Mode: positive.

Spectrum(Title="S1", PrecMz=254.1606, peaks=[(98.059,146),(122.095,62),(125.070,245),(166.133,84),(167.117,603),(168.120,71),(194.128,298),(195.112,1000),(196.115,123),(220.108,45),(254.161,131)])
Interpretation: Tentatively Verpacamide A, NC(N)=NCCCC1NC(=O)C2CCCN2C1=O or a related isomer (C11H19N5O2, [M+H]+). Likely class: Carboxylic acids and derivatives. Retention time: 0.4 min.
Possible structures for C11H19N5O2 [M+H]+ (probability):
  Verpacamide A, NC(N)=NCCCC1NC(=O)C2CCCN2C1=O: 0.67
  none of these: 0.33
Peak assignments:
  m/z 98.059 C5H8NO+ (C6H12N4O lost)
  m/z 122.095 C8H12N+ (C3H8N4O2 lost)
  m/z 125.070 C6H9N2O+ (C5H11N3O lost)
  m/z 166.133 C9H16N3+ (C2H4N2O2 lost)
  m/z 167.117 C9H15N2O+ (C2H5N3O lost)
  m/z 194.128 C10H16N3O+ (CH4N2O lost)
  m/z 195.112 C10H15N2O2+ (CH5N3 lost)
  m/z 254.161 C11H20N5O2+ (precursor)

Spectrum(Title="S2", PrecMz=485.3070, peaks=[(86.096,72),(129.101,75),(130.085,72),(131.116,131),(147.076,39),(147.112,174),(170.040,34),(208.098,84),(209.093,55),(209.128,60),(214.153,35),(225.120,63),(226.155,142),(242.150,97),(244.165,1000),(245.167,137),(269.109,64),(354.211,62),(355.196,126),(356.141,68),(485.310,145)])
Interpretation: Likely formula C22H40N6O6 ([M+H]+, ion C22H41N6O6+). Retention time: 0.4 min.
Peak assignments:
  m/z 86.096 C5H12N+
  m/z 129.101 C6H13N2O+
  m/z 130.085 C6H12NO2+
  m/z 131.116 C6H15N2O+
  m/z 147.112 C6H15N2O2+
  m/z 209.128 C11H17N2O2+
  m/z 226.155 C11H20N3O2+
  m/z 244.165 C11H22N3O3+
  m/z 354.211 C16H28N5O4+ (C6H13NO2 lost)
  m/z 355.196 C16H27N4O5+ (C6H14N2O lost)
  m/z 485.310 C22H41N6O6+ (precursor)

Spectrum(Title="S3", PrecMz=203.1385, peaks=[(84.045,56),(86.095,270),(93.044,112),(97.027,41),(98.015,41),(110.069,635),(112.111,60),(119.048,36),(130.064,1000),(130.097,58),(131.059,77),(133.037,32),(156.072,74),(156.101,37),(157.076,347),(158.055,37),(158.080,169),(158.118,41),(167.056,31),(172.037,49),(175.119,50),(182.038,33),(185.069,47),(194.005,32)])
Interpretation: Tentative composition C9H19N2O3+. A better scan would help confirm this. Retention time: 0.4 min.

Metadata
Species: Staphylococcus aureus
Instrument: impact
Study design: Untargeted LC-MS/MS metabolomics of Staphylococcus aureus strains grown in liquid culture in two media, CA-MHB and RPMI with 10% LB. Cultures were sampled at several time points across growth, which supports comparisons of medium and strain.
Method: positive polarity, MS2
Strain: LAC
Medium: CA-MHB
Time: 2.0 h
Data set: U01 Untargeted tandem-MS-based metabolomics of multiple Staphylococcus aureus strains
